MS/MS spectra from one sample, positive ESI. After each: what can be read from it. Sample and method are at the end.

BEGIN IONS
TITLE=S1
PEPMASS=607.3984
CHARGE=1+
235.0753 62 C16H11O2+
263.0704 149 C17H11O3+
271.0957 144
291.1382 50 C20H19O2+
293.1541 114 C20H21O2+
319.0972 54 C20H15O4+
319.1326 499 C21H19O3+
347.2012 48 C24H27O2+
349.2172 192 C24H29O2+
351.1592 130 C22H23O4+
365.1370 108
375.1951 999 C25H27O3+
391.2639 52 C27H35O2+
393.2053 49 C25H29O4+
405.2786 182 C28H37O2+
407.2209 279 C26H31O4+
421.1992 340
431.2573 634 C29H35O3+
445.3120 41
447.3250 41 C31H43O2+
449.2692 42 C29H37O4+
460.3311 155
463.2859 226 C30H39O4+
477.2633 211 C30H37O5+
487.3233 63
519.3464 152 C34H47O4+
533.3276 129 C34H45O5+
547.3383 548
END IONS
Likely formula C38H54O6 ([M+H]+, ion C38H55O6+). Retention time: 11.5 min.

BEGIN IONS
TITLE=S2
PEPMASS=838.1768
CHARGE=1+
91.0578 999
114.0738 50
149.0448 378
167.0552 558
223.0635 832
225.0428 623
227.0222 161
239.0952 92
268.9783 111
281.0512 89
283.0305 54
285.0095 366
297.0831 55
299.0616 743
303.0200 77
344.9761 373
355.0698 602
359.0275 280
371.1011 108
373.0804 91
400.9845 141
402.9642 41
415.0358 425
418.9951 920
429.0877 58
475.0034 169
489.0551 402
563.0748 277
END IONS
Reads as siloxane background ion. Retention time: 11.6 min.

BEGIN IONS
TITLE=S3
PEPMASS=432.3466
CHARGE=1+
82.0875 36
89.0605 39
89.0895 35
90.9770 95
102.0669 45
105.0700 190 C8H9+
107.0496 343 C7H7O+
107.0856 52 C8H11+
119.0856 131 C9H11+
133.0647 999 C9H9O+
135.0798 50 C9H11O+
151.0752 599 C9H11O2+
158.9638 51
218.2431 42
294.2790 157 C19H36NO+
315.9006 57
362.0284 43
END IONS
[M+H]+ of C27H45NO3; a weak lead is CCCCCCCCC=CCCCCCCCC(=O)NC(CO)Cc1ccc(O)cc1 or something close to it. Retention time: 11.6 min.
Candidates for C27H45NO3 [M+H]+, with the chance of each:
  CCCCCCCCC=CCCCCCCCC(=O)NC(CO)Cc1ccc(O)cc1: 0.64
  none of these: 0.36

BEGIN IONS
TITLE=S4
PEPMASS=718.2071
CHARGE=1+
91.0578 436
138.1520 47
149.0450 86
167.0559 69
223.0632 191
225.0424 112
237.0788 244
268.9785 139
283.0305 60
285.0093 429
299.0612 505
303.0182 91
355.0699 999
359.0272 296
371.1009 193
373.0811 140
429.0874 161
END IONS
Reads as siloxane background ion. Retention time: 11.6 min.

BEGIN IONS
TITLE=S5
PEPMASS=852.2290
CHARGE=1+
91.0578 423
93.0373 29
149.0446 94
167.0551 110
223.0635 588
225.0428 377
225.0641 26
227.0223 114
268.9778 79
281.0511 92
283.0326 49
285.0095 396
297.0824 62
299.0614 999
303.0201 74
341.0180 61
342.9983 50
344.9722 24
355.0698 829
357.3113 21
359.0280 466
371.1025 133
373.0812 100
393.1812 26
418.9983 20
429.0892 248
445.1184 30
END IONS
Reads as siloxane background ion. Retention time: 11.9 min.

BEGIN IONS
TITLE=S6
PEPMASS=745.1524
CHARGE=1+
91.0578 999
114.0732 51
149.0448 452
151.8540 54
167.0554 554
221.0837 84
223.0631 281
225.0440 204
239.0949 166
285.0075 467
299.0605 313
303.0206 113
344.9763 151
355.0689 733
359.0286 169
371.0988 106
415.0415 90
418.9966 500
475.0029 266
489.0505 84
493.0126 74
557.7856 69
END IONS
Reads as siloxane background ion. Retention time: 11.9 min.

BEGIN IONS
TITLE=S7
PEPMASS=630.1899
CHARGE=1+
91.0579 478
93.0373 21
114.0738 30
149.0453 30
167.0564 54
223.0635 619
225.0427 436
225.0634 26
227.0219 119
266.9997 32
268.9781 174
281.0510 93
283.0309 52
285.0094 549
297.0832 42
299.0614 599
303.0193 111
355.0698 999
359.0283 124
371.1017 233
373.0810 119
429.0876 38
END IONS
Reads as siloxane background ion. Retention time: 12.0 min.

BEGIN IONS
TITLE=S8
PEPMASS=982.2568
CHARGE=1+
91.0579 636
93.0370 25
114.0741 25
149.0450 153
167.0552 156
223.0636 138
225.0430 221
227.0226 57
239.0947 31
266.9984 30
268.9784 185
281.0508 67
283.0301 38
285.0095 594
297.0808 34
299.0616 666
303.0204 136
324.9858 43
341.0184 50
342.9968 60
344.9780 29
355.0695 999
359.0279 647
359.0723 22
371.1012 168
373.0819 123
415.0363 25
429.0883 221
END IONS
Reads as siloxane background ion. Retention time: 12.0 min.

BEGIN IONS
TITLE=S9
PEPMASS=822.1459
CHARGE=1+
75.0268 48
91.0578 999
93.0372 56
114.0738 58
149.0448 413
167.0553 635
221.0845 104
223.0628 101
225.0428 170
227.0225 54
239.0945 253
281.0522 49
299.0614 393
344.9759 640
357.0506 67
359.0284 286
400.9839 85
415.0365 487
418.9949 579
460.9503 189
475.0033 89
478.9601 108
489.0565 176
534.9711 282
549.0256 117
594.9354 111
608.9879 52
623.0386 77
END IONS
Reads as siloxane background ion. A better scan would help confirm this. Retention time: 12.1 min.

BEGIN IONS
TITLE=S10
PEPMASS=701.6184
91.0581 51
95.0862 52 C7H11+
105.0702 382 C8H9+
117.0700 275 C9H9+
122.0967 34
123.1164 32
131.0856 307 C10H11+
143.0857 57 C11H11+
145.1016 125 C11H13+
156.1755 27
157.1013 37
159.1172 62 C12H15+
173.1328 31
187.1485 44 C14H19+
201.1644 52 C15H21+
215.1800 27
225.0433 33
229.1963 29
285.0097 50
299.0632 52
353.2851 28
355.0700 106
355.2993 175 C25H39O+
359.0291 46
367.2991 60 C26H39O+
384.3259 999 C26H42NO+
401.3526 554 C26H45N2O+
665.5972 354 C44H77N2O2+
END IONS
[M+H]+ of C44H80N2O4; a weak lead is CCCCCCC(O)CCCCCCCCCCC(=O)NCc1cccc(CNC(=O)CCCCCCCCCCC(O)CCCCCC)c1 or something close to it. Likely class: Fatty Acyls. Retention time: 12.1 min.
Candidates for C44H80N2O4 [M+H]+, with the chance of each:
  CCCCCCC(O)CCCCCCCCCCC(=O)NCc1cccc(CNC(=O)CCCCCCCCCCC(O)CCCCCC)c1: 0.52
  none of these: 0.48

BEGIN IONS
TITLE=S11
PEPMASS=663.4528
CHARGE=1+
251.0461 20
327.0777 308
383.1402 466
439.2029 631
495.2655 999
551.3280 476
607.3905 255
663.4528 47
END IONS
Mass differences fit C4H8 to 607.3905. Formula candidates: C42H64O4P+ (100% of fragment height). If right, neutral C42H63O4P, [M+H]+. Assuming C42H64O4P+: peaks explained: 607.3905 C38H56O4P+, 551.3280 C34H48O4P+, 495.2655 C30H40O4P+, 439.2029 C26H32O4P+, 383.1402 C22H24O4P+, 327.0777 C18H16O4P+. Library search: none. Retention time: 12.2 min.

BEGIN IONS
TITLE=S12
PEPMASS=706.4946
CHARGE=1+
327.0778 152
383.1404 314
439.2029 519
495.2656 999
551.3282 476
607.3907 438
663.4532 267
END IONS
Formula candidates: C44H69NO4P+ (100% of fragment height). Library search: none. Retention time: 12.2 min.

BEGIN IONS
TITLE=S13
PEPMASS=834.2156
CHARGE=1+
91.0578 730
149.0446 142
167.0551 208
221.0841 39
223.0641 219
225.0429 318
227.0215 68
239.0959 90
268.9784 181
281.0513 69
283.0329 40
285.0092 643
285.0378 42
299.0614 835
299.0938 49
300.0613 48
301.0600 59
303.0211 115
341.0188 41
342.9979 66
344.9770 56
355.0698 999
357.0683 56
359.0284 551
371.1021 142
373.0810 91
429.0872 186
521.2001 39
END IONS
Reads as siloxane background ion. Retention time: 12.2 min.

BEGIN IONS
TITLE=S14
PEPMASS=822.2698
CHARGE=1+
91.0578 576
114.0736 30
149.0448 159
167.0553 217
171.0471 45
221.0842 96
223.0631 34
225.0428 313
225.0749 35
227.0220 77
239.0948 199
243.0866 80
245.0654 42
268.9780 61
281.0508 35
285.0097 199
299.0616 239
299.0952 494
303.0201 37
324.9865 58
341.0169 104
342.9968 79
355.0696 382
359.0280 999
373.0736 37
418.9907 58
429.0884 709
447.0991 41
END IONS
Reads as siloxane background ion. Retention time: 12.3 min.

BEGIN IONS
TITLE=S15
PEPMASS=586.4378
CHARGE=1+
250.0634 43 C12H13NO3P+
282.1608 43
306.1254 187 C16H21NO3P+
362.1880 335 C20H29NO3P+
418.2505 522 C24H37NO3P+
474.3128 999 C28H45NO3P+
530.3762 369 C32H53NO3P+
586.4377 130 C36H61NO3P+ precursor
END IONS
Likely formula C36H60NO3P ([M+H]+, ion C36H61NO3P+). Likely class: Benzene and substituted derivatives. Retention time: 12.4 min.
Candidates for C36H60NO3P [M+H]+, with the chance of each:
  CCCCN(CCCC)P(=O)(Oc1ccc(C(C)(C)C)cc1C(C)(C)C)Oc1ccc(C(C)(C)C)cc1C(C)(C)C (in silico): 0.11
  CC(C)(C)c1cc(C(C)(C)C)c(OP(N)(=O)Oc2c(C(C)(C)C)cc(C(C)(C)C)cc2C(C)(C)C)c(C(C)(C)C)c1 (in silico): 0.03
  none of these: 0.86

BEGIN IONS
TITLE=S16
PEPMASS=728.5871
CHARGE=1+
83.0859 62 C6H11+
85.1016 115 C6H13+
87.0446 118 C4H7O2+
89.0602 999
97.1017 109 C7H13+
117.0913 123 C6H13O2+
118.9874 47
133.0860 615
177.1120 181
246.7725 53
298.1032 51
299.0614 86
364.3174 58
460.8132 54
601.3416 54
601.8106 59
605.9160 55
659.9769 62
694.1060 57
END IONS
[M+NH4]+ of C38H78O11; a weak lead is CCCCCCCCCCCCCCCCCCOCCOCCOCCOCCOCCOCCOCCOCCOCCOCCO or something close to it. Likely class: Organooxygen compounds. Retention time: 12.4 min.
Candidates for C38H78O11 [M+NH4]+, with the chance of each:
  CCCCCCCCCCCCCCCCCCOCCOCCOCCOCCOCCOCCOCCOCCOCCOCCO: 0.50
  none of these: 0.50

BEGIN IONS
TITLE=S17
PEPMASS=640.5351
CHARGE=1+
83.0861 76 C6H11+
85.1019 161 C6H13+
87.0447 106 C4H7O2+
89.0602 999
97.1016 42 C7H13+
111.1171 49 C8H15+
117.0909 64 C6H13O2+
133.0861 492
177.1121 104
283.2637 42 C18H35O2+
577.3812 44
623.5081 53 C34H71O9+
631.4795 45
END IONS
[M+NH4]+ of C34H70O9; a weak lead is CCCCCCCCCCCCCCCCCCOCCOCCOCCOCCOCCOCCOCCOCCO or something close to it. Likely class: Organooxygen compounds. Retention time: 12.4 min.
Candidates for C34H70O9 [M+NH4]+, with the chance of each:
  CCCCCCCCCCCCCCCCCCOCCOCCOCCOCCOCCOCCOCCOCCO: 0.62
  none of these: 0.38

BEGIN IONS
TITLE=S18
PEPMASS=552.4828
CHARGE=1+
83.0861 41 C6H11+
85.1019 151 C6H13+
87.0445 30
89.0602 999
97.1015 66 C7H13+
111.1173 49 C8H15+
117.0909 37
133.0860 631
177.1119 169
195.1236 24
221.1379 23
239.1494 30
270.2395 22
283.1750 118 C12H27O7+
330.2910 21
341.3407 57
385.3675 25
520.6267 23
535.4566 165 C30H63O7+
535.5394 26
END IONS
[M+NH4]+ of C30H62O7; probably CCCCCCCCCCCCCCCCCCOCCOCCOCCOCCOCCOCCO or a near isomer. Likely class: Organooxygen compounds. Retention time: 12.4 min.
Candidates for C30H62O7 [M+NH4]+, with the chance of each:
  CCCCCCCCCCCCCCCCCCOCCOCCOCCOCCOCCOCCO: 0.71
  none of these: 0.29

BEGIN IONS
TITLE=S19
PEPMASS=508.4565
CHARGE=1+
85.1018 175 C6H13+
89.0602 999
97.1014 50 C7H13+
133.0859 490
147.8321 50
177.1122 137
210.2337 58
230.8101 68
239.1490 260 C10H23O6+
491.4285 200
END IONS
[M+NH4]+ of C28H58O6; a weak lead is 2-[2-[2-[2-(2-octadecoxyethoxy)ethoxy]ethoxy]ethoxy]ethanol, CCCCCCCCCCCCCCCCCCOCCOCCOCCOCCOCCO or something close to it. Likely class: Organooxygen compounds. Retention time: 12.5 min.
Candidates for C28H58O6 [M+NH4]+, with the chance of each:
  2-[2-[2-[2-(2-octadecoxyethoxy)ethoxy]ethoxy]ethoxy]ethanol, CCCCCCCCCCCCCCCCCCOCCOCCOCCOCCOCCO: 0.59
  none of these: 0.41

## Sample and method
Source given for the study: environmental samples
Acquired on: Q Exactive
Preparation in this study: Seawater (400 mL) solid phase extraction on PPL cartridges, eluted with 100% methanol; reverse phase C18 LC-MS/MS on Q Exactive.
Sample metadata: extract: solid phase extraction (PPL), methanol elution; material: seawater dissolved organic matter; setting: nearshore; method: C18 reverse phase, Q Exactive; depth (m): 10
Data set: DOM samples from Aruba 2019
Tags: dissolved organic matter
